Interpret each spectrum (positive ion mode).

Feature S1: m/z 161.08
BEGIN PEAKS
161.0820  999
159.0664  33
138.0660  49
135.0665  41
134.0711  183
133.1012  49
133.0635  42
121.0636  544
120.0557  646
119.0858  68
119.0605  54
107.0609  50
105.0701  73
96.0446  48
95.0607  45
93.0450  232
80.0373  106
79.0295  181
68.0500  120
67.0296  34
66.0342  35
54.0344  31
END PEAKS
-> Fragments with one fitting formula: 107.0609 C6H7N2+, 96.0446 C5H6NO+, 95.0607 C5H7N2+, 93.0450 C5H5N2+, 79.0295 C4H3N2+, 68.0500 C4H6N+, 67.0296 C3H3N2+, 66.0342 C4H4N+. tR 10.3 min.

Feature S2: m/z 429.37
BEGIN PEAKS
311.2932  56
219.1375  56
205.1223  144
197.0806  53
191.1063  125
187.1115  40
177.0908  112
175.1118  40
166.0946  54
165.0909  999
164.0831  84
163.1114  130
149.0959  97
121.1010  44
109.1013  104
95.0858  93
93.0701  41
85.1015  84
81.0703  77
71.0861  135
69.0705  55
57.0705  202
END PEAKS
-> Fragments with one fitting formula: 109.1013 C8H13+, 95.0858 C7H11+, 85.1015 C6H13+, 81.0703 C6H9+, 71.0861 C5H11+, 69.0705 C5H9+, 57.0705 C4H9+. tR 10.3 min.

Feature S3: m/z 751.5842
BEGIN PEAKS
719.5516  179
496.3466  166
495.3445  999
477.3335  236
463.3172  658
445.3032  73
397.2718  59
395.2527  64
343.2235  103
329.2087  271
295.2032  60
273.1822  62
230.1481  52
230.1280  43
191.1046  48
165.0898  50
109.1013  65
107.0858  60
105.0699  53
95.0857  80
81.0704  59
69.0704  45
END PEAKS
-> Fragments with one fitting formula: 109.1013 C8H13+, 107.0858 C8H11+, 105.0699 C8H9+, 95.0857 C7H11+, 81.0704 C6H9+. tR 10.3 min.

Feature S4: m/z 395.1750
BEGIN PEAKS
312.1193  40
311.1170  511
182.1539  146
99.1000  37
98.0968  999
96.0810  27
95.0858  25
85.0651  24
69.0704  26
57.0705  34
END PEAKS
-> Fragments with one fitting formula: 98.0968 C6H12N+. tR 10.3 min.

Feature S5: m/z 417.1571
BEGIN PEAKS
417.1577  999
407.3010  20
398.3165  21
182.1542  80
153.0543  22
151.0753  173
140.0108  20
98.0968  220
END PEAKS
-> Fragments with one fitting formula: 98.0968 C6H12N+. tR 10.3 min.

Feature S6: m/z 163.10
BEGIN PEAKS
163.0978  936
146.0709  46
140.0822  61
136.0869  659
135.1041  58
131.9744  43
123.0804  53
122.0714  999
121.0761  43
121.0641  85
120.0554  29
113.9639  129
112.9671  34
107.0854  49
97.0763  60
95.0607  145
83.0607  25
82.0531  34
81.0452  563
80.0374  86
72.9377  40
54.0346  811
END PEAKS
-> Fragments with one fitting formula: 95.0607 C5H7N2+, 81.0452 C4H5N2+, 54.0346 C3H4N+. tR 10.3 min.

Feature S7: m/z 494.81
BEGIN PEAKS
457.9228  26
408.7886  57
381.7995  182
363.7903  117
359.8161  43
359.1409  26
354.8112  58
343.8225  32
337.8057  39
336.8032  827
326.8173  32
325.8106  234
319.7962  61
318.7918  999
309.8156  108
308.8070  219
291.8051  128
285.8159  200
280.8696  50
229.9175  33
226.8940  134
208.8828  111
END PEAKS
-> Reads as inorganic or metal-containing ion. Confidence 0.80. tR 10.3 min.

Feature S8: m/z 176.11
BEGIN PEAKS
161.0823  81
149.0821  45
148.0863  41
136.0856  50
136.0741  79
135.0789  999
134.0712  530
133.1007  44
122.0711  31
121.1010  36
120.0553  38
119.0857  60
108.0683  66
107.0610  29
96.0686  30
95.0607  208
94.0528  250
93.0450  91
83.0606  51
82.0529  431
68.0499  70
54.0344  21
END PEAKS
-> Not annotated. tR 10.4 min.

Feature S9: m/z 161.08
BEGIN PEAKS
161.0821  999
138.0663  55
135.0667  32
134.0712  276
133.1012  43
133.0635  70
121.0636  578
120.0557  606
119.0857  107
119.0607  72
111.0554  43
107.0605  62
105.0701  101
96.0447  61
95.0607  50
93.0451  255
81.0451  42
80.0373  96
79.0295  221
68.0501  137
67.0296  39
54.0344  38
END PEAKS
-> Fragments with one fitting formula: 107.0605 C6H7N2+, 96.0447 C5H6NO+, 95.0607 C5H7N2+, 93.0451 C5H5N2+, 81.0451 C4H5N2+, 79.0295 C4H3N2+, 68.0501 C4H6N+, 67.0296 C3H3N2+, 54.0344 C3H4N+. tR 10.4 min.

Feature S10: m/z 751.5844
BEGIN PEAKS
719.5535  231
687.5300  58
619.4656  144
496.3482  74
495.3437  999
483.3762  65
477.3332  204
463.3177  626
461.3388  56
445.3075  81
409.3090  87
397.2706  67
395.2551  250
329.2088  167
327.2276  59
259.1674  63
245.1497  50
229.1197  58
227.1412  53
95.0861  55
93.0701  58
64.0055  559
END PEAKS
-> Fragments with one fitting formula: 95.0861 C7H11+, 93.0701 C7H9+. tR 10.4 min.

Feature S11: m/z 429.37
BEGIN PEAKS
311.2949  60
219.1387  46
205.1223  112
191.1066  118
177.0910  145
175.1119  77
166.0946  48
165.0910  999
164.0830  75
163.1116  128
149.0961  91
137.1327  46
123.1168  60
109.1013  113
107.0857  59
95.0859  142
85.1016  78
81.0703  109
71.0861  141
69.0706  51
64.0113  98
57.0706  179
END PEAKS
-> Fragments with one fitting formula: 123.1168 C9H15+, 109.1013 C8H13+, 107.0857 C8H11+, 95.0859 C7H11+, 85.1016 C6H13+, 81.0703 C6H9+, 71.0861 C5H11+, 69.0706 C5H9+, 57.0706 C4H9+. tR 10.4 min.

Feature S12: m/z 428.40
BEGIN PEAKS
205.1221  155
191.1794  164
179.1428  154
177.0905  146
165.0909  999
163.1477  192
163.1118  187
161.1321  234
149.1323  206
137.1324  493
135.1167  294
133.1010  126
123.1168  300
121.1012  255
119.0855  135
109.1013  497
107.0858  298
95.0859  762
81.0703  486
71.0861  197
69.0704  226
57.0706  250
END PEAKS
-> Fragments with one fitting formula: 163.1477 C12H19+, 161.1321 C12H17+, 149.1323 C11H17+, 137.1324 C10H17+, 123.1168 C9H15+, 119.0855 C9H11+, 109.1013 C8H13+, 107.0858 C8H11+, 95.0859 C7H11+, 81.0703 C6H9+, 71.0861 C5H11+, 69.0704 C5H9+, 57.0706 C4H9+. tR 10.4 min.

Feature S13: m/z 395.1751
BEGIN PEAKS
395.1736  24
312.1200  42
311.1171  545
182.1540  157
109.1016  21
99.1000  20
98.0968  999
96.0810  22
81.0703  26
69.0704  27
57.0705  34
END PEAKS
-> Fragments with one fitting formula: 98.0968 C6H12N+. tR 10.4 min.

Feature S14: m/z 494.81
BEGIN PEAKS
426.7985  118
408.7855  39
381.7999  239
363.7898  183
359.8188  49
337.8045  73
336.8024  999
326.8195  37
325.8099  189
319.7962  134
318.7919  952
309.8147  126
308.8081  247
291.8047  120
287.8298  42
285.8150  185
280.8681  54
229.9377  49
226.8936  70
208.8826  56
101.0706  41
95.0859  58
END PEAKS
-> Reads as inorganic or metal-containing ion. Confidence 0.80. tR 10.4 min.

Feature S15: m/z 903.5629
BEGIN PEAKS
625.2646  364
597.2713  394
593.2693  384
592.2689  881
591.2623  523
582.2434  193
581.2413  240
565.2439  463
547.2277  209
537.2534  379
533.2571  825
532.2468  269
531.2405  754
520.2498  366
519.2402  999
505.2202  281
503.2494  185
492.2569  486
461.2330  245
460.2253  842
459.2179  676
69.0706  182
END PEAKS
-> Fragments with one fitting formula: 69.0706 C5H9+. tR 10.4 min.

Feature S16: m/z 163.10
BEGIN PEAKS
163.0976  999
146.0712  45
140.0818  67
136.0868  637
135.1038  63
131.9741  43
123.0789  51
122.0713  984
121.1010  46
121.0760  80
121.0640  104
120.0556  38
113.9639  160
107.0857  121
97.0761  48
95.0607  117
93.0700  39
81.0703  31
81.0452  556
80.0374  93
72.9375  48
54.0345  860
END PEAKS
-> Fragments with one fitting formula: 107.0857 C8H11+, 95.0607 C5H7N2+, 81.0452 C4H5N2+, 54.0345 C3H4N+. tR 10.4 min.

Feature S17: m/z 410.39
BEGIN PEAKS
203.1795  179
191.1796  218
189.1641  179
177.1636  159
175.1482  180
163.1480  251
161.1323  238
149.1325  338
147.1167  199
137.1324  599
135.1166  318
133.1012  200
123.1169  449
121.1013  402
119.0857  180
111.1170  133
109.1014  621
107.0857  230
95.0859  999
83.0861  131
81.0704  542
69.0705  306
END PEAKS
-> Fragments with one fitting formula: 163.1480 C12H19+, 161.1323 C12H17+, 149.1325 C11H17+, 137.1324 C10H17+, 123.1169 C9H15+, 119.0857 C9H11+, 111.1170 C8H15+, 109.1014 C8H13+, 107.0857 C8H11+, 95.0859 C7H11+, 83.0861 C6H11+, 81.0704 C6H9+, 69.0705 C5H9+. tR 10.4 min.

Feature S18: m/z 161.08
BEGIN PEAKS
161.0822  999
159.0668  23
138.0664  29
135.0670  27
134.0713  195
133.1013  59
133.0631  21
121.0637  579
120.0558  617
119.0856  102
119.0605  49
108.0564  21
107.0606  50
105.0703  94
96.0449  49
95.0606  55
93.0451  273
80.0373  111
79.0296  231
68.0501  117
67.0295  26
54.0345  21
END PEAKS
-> Fragments with one fitting formula: 107.0606 C6H7N2+, 96.0449 C5H6NO+, 95.0606 C5H7N2+, 93.0451 C5H5N2+, 79.0296 C4H3N2+, 68.0501 C4H6N+. tR 10.4 min.

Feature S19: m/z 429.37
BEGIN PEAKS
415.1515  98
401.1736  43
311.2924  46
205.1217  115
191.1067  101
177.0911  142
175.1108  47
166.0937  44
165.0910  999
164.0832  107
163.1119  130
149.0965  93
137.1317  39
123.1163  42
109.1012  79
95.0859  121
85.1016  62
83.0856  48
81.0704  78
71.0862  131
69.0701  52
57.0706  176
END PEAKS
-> Fragments with one fitting formula: 163.1119 C11H15O+, 149.0965 C10H13O+, 109.1012 C8H13+, 95.0859 C7H11+, 85.1016 C6H13+, 81.0704 C6H9+, 71.0862 C5H11+, 69.0701 C5H9+, 57.0706 C4H9+. tR 10.4 min.

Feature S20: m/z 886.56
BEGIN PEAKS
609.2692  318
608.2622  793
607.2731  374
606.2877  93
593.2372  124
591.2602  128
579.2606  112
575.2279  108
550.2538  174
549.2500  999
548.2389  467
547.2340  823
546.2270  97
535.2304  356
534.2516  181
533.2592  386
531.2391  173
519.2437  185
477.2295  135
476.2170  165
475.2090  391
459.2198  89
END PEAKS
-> Tentative composition C55H73N4O6+. The selected precursor is its M+1 isotope peak. Confidence 0.64. tR 10.4 min.

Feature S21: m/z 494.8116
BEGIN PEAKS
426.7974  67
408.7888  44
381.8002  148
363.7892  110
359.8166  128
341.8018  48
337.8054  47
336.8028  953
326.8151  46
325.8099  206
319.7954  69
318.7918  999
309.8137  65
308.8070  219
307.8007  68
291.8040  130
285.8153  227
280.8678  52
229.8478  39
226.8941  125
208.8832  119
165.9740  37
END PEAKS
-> Reads as inorganic or metal-containing ion. Confidence 0.80. tR 10.5 min.

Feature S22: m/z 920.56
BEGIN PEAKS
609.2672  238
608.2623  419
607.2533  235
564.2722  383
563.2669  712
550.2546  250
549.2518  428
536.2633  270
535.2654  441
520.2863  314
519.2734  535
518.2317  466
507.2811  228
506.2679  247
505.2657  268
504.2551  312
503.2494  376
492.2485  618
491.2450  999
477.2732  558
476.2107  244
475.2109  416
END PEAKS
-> Tentative composition C55H75N4O8+. The selected precursor is its M+1 isotope peak. Confidence 0.74. tR 10.5 min.

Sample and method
Species: Euphorbiaceae
Acquired on: Q-Exactive Plus
Preparation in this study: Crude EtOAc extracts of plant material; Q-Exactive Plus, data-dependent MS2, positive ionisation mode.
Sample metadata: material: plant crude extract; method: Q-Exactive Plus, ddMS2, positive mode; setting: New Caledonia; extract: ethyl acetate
Study: New Caledonian Euphorbiaceae part1
